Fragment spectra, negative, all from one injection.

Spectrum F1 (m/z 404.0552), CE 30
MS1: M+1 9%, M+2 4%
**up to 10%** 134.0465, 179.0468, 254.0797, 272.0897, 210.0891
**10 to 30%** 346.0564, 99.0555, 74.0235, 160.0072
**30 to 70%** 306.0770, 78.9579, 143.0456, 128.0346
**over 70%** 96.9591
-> No confident formula. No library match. It comes off at 0.9 min.

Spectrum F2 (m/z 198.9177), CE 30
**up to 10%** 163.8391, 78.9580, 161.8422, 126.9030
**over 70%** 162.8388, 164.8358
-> Reads as inorganic or metal-containing ion. (p = 0.80) The spectrum may be mixed. It comes off at 0.9 min.

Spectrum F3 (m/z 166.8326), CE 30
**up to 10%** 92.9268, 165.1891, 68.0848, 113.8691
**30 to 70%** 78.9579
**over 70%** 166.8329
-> Reads as inorganic or metal-containing ion. (p = 0.65). It comes off at 0.9 min.

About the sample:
Source: Homo sapiens
Mass spectrometer: Thermo Q Exactive Orbitrap
Sample metadata: strain: 5637 bladder cancer cell line; method: negative mode, reversed phase; material: cultured cells; treatment: normoxia (control); time: 24 h; sample source: 5637 cells
Dataset: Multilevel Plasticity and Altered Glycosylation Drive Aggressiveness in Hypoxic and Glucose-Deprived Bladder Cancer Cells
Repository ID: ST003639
